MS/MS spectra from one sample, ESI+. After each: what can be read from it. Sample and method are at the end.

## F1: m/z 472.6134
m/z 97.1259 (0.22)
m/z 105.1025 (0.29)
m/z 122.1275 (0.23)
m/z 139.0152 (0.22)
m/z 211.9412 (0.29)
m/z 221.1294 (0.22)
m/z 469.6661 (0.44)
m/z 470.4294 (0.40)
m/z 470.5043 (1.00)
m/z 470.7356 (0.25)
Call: By mass alone: 105.1025 C4H13N2O+. Formula: undetermined. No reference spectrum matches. Observed at 11.2 min.

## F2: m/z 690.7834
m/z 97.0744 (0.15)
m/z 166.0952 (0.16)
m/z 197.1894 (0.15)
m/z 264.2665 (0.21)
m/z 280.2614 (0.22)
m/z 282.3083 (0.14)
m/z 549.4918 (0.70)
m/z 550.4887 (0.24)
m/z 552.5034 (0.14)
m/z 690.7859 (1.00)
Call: Tentative composition C48H100N+. Much of the strong signal is not assigned to this ion. Observed at 10.1 min.

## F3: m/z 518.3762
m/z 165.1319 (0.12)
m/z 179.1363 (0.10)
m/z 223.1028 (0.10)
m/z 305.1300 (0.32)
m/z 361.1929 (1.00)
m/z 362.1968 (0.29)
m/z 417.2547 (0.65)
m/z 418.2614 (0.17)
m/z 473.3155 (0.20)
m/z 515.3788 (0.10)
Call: Losses from the precursor: C2H7N to 473.3155. Formula: undetermined. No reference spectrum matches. Observed at 9.0 min.

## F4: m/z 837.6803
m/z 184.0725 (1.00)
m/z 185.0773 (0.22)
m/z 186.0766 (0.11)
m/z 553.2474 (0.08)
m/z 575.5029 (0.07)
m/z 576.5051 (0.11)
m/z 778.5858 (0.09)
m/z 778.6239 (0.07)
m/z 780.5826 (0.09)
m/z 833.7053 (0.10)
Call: A weak lead: SM 44:4;O2, C49H93N2O6P, [M+H]+. This scan alone may not settle the call. Confidence 0.69. Observed at 8.1 min.
Peaks: 184.0725 = C5H15NO4P+

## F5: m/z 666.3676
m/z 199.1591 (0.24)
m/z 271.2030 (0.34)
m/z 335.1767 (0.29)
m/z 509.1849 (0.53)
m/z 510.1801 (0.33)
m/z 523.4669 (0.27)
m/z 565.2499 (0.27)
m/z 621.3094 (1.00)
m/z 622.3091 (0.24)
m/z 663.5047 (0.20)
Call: Losses from the precursor: C2H7N to 621.3094. Formula: undetermined. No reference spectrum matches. Observed at 8.8 min.

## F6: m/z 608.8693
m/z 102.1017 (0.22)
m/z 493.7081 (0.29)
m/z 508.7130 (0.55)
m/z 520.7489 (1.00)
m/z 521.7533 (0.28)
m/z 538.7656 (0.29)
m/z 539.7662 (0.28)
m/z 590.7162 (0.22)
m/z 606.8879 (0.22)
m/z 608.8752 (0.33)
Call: By mass alone: 102.1017 C4H12N3+. Formula: undetermined. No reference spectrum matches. Observed at 12.2 min.

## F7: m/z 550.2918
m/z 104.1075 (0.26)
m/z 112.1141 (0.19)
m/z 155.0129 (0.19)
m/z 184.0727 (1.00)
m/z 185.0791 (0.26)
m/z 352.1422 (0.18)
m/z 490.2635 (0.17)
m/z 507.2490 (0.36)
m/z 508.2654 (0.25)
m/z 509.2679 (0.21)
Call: By mass alone: 104.1075 C5H14NO+. Often a marker: 104.1075 (choline); isomers are possible. Formula: undetermined. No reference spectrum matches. Observed at 6.3 min.

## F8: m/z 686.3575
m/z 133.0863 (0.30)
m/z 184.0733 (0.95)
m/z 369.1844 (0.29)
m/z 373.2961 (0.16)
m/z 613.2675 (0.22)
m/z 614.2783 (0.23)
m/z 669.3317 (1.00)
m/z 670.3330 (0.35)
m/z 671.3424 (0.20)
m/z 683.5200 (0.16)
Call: Losses from the precursor: NH3 to 669.3317. By mass alone: 133.0863 C6H13O3+. Often a marker: 133.0863 (polyethylene glycol unit); isomers are possible. Formula candidates: C41H49N3NaO5+ (76% of fragment height). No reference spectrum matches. Observed at 7.9 min.

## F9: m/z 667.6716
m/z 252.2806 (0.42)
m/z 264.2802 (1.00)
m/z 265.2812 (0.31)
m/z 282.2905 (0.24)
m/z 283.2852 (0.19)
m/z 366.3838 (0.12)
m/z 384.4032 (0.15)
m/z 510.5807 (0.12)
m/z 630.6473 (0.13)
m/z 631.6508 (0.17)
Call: Tentative composition C42H87N2O3+. This ion alone may not settle the call. Confidence 0.78. Observed at 11.4 min.
Peaks: 631.6508 = C42H83N2O+ (loss of 2 H2O)

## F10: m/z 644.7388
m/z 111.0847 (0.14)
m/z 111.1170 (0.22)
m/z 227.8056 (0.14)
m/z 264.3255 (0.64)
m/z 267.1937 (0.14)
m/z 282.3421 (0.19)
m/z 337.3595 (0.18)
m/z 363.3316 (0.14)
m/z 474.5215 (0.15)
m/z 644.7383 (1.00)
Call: By mass alone: 111.1170 C8H15+. Formula: undetermined. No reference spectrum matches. Observed at 12.7 min.

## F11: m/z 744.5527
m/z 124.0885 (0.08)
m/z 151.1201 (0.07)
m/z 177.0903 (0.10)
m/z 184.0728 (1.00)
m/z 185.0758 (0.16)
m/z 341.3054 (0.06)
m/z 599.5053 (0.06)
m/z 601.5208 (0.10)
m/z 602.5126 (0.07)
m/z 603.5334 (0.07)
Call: Tentative composition C41H79NO8P+. Likely class: Glycerophospholipids. Confidence 0.87. Observed at 8.7 min.
Peaks: 177.0903 = C11H13O2+; 184.0728 = C5H15NO4P+; 341.3054 = C21H41O3+; 599.5053 = C39H67O4+ (loss of C2H12NO4P); 601.5208 = C39H69O4+ (loss of C2H10NO4P); 602.5126 = C38H68NO4+ (loss of C3H11O4P); 603.5334 = C39H71O4+ (loss of C2H8NO4P)

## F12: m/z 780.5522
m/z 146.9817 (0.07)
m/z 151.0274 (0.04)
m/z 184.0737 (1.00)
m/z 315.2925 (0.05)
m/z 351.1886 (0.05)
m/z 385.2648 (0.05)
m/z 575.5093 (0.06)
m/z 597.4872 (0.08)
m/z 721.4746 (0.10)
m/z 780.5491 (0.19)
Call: Ion C44H79NO8P+, likely [M+H]+ of C44H78NO8P; structure open. Likely class: Glycerophospholipids. Confidence 0.81. Observed at 10.0 min.
Peaks: 184.0737 = C5H15NO4P+; 721.4746 = C41H70O8P+ (loss of C3H9N); 780.5491 = precursor

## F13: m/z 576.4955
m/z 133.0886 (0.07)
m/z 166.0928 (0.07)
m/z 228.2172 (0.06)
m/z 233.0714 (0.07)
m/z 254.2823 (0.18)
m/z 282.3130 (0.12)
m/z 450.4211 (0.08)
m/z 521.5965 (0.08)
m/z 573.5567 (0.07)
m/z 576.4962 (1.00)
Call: Composition C34H67NNaO4+; not identified further. This ion alone may not settle the call. Observed at 10.4 min.

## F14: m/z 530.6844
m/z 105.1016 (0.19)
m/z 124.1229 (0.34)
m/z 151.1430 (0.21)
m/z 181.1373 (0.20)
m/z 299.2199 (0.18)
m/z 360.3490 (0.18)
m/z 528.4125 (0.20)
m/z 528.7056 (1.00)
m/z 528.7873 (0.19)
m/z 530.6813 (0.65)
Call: By mass alone: 105.1016 C4H13N2O+. Formula: undetermined. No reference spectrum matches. Observed at 12.0 min.

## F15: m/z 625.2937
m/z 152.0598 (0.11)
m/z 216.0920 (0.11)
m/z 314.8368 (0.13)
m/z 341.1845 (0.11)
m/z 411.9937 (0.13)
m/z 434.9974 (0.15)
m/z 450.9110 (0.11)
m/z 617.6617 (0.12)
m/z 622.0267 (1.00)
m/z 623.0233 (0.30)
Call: Tentative composition C29H42N6NaO8+. The call may need more than this one scan. Much of the strong signal is not assigned to this ion. Observed at 2.4 min.

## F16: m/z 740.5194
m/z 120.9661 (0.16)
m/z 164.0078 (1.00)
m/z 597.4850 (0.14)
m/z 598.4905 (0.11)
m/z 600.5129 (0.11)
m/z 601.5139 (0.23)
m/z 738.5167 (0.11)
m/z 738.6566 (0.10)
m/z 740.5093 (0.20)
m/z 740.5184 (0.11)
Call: Ion C39H76NNaO8P+, likely [M+Na]+ of C39H76NO8P; structure open. Likely class: Glycerophospholipids. Confidence 0.74. Observed at 10.0 min.
Peaks: 164.0078 = C2H8NNaO4P+; 598.4905 = C33H70NNaO4P+ (loss of C6H6O4); 600.5129 = C35H71NO4P+ (loss of C4H5NaO4); 601.5139 = C37H70NaO4+ (loss of C2H6NO4P); 740.5184 = precursor

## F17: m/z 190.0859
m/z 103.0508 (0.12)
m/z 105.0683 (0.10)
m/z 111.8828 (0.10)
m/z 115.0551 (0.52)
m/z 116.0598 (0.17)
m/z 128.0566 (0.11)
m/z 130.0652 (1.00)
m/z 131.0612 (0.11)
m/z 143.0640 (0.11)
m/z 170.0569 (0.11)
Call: Ion C11H12NO2+, likely [M+H]+ of C11H11NO2; structure open. Confidence 0.90. Observed at 4.0 min.
Candidates for C11H11NO2 [M+H]+, with the chance of each: Indole-3-propionic acid, O=C(O)CCc1c[nH]c2ccccc12: 0.30; other: 0.70
Peaks: 115.0551 = C9H7+ (loss of C2H5NO2); 130.0652 = C9H8N+ (loss of C2H4O2)

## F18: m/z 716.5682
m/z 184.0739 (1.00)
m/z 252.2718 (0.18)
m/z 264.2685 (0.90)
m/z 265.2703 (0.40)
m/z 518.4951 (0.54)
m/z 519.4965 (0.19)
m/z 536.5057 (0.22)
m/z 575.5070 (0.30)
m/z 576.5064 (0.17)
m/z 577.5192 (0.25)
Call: Losses from the precursor: C6H12O6 to 536.5057. Formula: undetermined. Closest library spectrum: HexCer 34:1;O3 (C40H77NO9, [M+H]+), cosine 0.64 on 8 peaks; too weak to name it. Observed at 9.6 min.

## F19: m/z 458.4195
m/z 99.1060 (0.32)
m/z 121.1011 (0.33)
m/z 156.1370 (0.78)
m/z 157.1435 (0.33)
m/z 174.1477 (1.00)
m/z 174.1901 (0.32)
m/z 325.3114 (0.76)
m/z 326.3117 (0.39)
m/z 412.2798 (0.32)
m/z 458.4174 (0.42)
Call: Tentative composition C27H56NO4+. Observed at 7.6 min.

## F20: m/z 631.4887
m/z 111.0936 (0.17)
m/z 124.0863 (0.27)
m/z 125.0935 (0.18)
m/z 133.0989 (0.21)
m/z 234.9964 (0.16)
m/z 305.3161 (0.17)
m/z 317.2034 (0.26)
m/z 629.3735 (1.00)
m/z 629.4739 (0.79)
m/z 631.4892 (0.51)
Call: By mass alone: 124.0863 C6H10N3+. Formula: undetermined. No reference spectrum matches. Observed at 10.3 min.

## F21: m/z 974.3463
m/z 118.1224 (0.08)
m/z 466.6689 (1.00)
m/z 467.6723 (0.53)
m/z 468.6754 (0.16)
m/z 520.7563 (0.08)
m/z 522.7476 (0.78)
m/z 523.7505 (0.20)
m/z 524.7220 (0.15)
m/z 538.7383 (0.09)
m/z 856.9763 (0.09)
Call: By mass alone: 118.1224 C6H16NO+. Formula: undetermined. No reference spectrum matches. Observed at 11.9 min.

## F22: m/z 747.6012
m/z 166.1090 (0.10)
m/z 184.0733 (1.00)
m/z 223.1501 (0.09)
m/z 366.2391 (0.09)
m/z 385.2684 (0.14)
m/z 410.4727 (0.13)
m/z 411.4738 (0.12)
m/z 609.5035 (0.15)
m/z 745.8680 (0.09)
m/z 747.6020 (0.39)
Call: A weak lead: SM 36:1;O3, C41H83N2O7P, [M+H]+. Confidence 0.57. Observed at 9.6 min.
Peaks: 166.1090 = C9H14N2O+•; 184.0733 = C5H15NO4P+; 366.2391 = C17H37NO5P+; 410.4727 = C28H60N+; 747.6020 = precursor

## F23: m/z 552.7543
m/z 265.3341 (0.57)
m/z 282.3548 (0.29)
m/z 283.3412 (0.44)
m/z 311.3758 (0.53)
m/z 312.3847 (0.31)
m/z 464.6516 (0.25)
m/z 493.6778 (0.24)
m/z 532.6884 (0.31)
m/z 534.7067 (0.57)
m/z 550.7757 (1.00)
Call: Losses from the precursor: C3H9N to 493.6778. Formula: undetermined. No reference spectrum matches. Observed at 11.6 min.

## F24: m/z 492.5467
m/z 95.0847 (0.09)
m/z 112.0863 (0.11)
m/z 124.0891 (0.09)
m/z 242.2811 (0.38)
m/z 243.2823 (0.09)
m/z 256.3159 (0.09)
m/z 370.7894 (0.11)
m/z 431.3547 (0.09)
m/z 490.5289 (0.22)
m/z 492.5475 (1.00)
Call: By mass alone: 112.0863 C5H10N3+, 95.0847 C7H11+. Formula: undetermined. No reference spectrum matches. Observed at 11.5 min.

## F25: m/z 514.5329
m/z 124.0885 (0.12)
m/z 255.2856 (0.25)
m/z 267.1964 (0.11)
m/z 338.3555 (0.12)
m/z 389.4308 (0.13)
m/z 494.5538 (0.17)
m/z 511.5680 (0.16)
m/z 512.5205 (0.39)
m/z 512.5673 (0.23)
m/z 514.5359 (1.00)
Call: Formula: undetermined. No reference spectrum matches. Observed at 10.7 min.

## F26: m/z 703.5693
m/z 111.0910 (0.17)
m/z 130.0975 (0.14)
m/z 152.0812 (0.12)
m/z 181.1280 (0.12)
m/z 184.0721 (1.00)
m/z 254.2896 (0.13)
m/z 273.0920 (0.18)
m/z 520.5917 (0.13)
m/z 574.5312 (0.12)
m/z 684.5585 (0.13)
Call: By mass alone: 152.0812 C7H10N3O+, 111.0910 C6H11N2+. Formula: undetermined. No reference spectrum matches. Observed at 11.5 min.

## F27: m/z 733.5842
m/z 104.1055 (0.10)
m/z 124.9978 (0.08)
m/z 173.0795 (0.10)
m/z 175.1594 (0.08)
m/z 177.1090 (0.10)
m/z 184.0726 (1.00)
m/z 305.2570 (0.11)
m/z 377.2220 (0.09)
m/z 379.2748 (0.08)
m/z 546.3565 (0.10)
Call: Tentative composition C40H82N2O7P+. Confidence 0.74. Observed at 7.0 min.
Peaks: 124.9978 = C4HN2O3+; 173.0795 = C8H13O4+; 184.0726 = C5H15NO4P+; 305.2570 = C19H33N2O+

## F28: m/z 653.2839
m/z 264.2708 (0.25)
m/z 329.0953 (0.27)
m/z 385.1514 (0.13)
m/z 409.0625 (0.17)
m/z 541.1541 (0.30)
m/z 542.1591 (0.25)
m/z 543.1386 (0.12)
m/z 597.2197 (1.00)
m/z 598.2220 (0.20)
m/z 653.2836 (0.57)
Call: Losses from the precursor: C4H8 to 597.2197. Formula: undetermined. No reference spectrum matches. Observed at 8.6 min.

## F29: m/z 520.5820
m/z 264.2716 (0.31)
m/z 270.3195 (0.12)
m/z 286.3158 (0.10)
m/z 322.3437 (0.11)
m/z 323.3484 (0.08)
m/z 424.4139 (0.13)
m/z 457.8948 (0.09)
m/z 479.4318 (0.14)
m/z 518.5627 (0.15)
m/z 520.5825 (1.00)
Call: Formula: undetermined. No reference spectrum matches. Observed at 10.3 min.

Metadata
Species named by the depositors: Pseudomonas aeruginosa group
MS platform: maXis
This injection: setting: pH 7; material: sputum culture in artificial CF medium
Title: WinCF pH Experiments
Tags: cystic fibrosis
Repository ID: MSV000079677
